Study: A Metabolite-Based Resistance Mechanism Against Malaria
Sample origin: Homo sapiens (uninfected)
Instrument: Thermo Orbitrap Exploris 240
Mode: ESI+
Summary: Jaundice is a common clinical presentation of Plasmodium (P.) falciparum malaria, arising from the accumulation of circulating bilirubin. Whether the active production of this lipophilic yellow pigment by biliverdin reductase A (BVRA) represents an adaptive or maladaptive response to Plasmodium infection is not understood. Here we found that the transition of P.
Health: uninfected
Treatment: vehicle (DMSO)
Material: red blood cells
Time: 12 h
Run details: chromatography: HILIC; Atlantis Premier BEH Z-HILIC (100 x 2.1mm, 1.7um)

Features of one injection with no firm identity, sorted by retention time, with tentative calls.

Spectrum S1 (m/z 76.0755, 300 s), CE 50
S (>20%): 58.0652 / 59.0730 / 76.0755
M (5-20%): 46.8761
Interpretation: Trimethylamine N-oxide, C[N+](C)(C)[O-]; C3H9NO, [M+H]+. No standard was run. The spectrum may be mixed.
Peak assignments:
- 76.0755 = C3H10NO+ precursor
- 58.0652 = C3H8N+ loss of H2O
Possible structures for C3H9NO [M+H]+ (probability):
- Trimethylamine N-oxide, C[N+](C)(C)[O-] 90%
- none of these 10%

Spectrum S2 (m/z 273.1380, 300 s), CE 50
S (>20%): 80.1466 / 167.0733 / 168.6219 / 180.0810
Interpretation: Likely formula C19H16N2 ([M+H]+, ion C19H17N2+).
Peak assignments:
- 180.0810 = C13H10N+ loss of C6H7N
- 167.0733 = C12H9N+•
Possible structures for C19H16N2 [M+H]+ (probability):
- 9-(2-pyridin-2-ylethyl)carbazole, c1ccc(CCn2c3ccccc3c3ccccc32)nc1 30%
- 9-(2-pyridin-4-ylethyl)carbazole, c1ccc2c(c1)c1ccccc1n2CCc1ccncc1 18%
- 3-(carbazol-9-ylmethyl)aniline, Nc1cccc(Cn2c3ccccc3c3ccccc32)c1 5%
- none of these 47%

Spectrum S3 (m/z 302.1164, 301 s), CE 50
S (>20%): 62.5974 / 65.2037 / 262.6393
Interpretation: Ion formula probably C12H20N3O4S+. A better scan would help confirm this. Some main peaks are unassigned, so the spectrum may be mixed.

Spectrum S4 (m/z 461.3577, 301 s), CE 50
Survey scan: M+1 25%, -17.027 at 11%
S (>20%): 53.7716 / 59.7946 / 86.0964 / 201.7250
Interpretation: Composition C24H49N2O6+; not identified further. A better scan would help confirm this.
Peak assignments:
- 86.0964 = C5H12N+

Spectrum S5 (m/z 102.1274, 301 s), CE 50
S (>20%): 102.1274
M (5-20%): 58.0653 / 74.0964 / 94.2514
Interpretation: Likely formula C6H15N ([M+H]+, ion C6H16N+). Likely class: Organonitrogen compounds. The spectrum may be mixed.
Peak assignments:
- 102.1274 = C6H16N+ precursor
- 74.0964 = C4H12N+ loss of C2H4
- 58.0653 = C3H8N+ loss of C3H8
Possible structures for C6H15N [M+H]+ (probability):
- Triethylamine, CCN(CC)CC 45%
- none of these 55%

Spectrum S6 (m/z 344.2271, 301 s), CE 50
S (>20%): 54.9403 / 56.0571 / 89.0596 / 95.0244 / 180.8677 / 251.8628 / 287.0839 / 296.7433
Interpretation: [M+NH4]+ of C14H30O8; best candidate, uncertain: heptaethylene glycol, OCCOCCOCCOCCOCCOCCOCCO. Some main peaks are unassigned, so the spectrum may be mixed.

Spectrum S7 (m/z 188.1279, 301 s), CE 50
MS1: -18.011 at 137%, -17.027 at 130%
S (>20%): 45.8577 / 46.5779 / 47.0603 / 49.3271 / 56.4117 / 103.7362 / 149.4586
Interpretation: Composition C9H18NO3+; not identified further. A better scan would help confirm this. Some main peaks are unassigned, so the spectrum may be mixed.

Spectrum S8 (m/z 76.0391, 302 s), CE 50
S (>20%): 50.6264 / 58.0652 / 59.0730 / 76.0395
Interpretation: Composition C2H6NO2+; not identified further. Some main peaks are unassigned, so the spectrum may be mixed.

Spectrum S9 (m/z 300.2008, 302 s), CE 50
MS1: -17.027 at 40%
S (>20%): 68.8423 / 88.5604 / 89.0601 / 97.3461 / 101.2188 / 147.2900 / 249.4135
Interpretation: Ion formula probably C12H30NO7+. Another ion of the same compound would help confirm this. Some main peaks are unassigned, so the spectrum may be mixed.

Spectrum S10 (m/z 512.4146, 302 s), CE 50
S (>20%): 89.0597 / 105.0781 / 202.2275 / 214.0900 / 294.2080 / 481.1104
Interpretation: Ion formula probably C26H58NO8+. A better scan would help confirm this. Some main peaks are unassigned, so the spectrum may be mixed.

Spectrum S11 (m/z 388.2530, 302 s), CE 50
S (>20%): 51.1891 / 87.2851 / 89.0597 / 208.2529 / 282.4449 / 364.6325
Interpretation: Ion formula probably C16H38NO9+. A better scan would help confirm this. Some main peaks are unassigned, so the spectrum may be mixed.

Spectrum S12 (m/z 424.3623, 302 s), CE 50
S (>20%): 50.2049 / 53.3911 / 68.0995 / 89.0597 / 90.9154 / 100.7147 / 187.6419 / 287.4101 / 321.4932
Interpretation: Tentatively Laureth-5, CCCCCCCCCCCCOCCOCCOCCOCCOCCO or a related isomer (C22H46O6, [M+NH4]+). Some main peaks are unassigned, so the spectrum may be mixed.

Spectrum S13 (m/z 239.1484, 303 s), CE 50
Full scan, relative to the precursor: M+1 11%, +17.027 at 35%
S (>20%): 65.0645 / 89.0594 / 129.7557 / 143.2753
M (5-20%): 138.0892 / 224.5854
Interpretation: [M+H]+ of C10H22O6; best candidate, uncertain: pentaethylene glycol, OCCOCCOCCOCCOCCO.

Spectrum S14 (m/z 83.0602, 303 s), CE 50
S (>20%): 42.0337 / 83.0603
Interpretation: Composition C4H7N2+; not identified further. A better scan would help confirm this.
Peak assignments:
- 83.0603 = C4H7N2+ precursor
- 42.0337 = C2H4N+ loss of C2H3N

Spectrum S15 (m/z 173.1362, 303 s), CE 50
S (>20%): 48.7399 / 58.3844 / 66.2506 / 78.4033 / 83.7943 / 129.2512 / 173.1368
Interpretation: Ion formula probably C9H18NO2+. The selected precursor is its M+1 isotope peak. The spectrum may be mixed.

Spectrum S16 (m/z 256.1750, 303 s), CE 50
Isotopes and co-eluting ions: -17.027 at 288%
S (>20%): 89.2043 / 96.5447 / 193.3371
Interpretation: Composition C10H26NO6+; not identified further. Another ion of the same compound would help confirm this. Some main peaks are unassigned, so the spectrum may be mixed.

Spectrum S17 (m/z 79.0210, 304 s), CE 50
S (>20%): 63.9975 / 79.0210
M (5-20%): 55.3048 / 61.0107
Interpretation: Dimethyl sulfoxide, C[S+](C)[O-]; C2H6OS, [M+H]+. No standard was run.
Peak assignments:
- 79.0210 = C2H7OS+ precursor
- 61.0107 = C2H5S+ loss of H2O
Possible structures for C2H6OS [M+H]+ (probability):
- Dimethyl sulfoxide, C[S+](C)[O-] 90%
- none of these 10%

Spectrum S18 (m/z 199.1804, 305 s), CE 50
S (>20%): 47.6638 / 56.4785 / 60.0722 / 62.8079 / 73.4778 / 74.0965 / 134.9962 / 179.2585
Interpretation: Composition C11H23N2O+; not identified further. A better scan would help confirm this. Some main peaks are unassigned, so the spectrum may be mixed.

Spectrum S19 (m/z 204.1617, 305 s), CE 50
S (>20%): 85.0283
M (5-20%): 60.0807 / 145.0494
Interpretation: No confident formula. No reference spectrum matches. The spectrum may be mixed.

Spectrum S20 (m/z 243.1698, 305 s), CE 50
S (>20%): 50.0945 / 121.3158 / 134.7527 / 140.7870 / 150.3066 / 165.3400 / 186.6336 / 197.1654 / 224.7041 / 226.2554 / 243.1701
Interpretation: Composition C12H23N2O3+; not identified further. Some main peaks are unassigned, so the spectrum may be mixed.

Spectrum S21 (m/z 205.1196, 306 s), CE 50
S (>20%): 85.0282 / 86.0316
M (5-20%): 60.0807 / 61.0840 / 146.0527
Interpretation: Small ions: 85.0282 C4H5O2+, 60.0807 C3H10N+. No confident formula. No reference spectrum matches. The spectrum may be mixed.

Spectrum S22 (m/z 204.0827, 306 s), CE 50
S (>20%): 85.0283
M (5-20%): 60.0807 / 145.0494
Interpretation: Small ions: 60.0807 C3H10N+. Formula candidates: C9H12F2NO2+ (78% of fragment height). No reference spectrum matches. The spectrum may be mixed.

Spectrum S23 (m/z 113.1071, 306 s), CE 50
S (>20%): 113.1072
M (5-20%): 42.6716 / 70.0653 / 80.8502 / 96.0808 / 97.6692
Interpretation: Composition C6H13N2+; not identified further.

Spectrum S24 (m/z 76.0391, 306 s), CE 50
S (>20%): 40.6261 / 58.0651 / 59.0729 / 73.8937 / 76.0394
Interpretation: Composition C2H6NO2+; not identified further. A better scan would help confirm this.

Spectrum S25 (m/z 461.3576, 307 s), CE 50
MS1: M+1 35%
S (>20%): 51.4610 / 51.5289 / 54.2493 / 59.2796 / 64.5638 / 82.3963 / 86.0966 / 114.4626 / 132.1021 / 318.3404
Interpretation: Ion formula probably C24H49N2O6+. Some main peaks are unassigned, so the spectrum may be mixed.
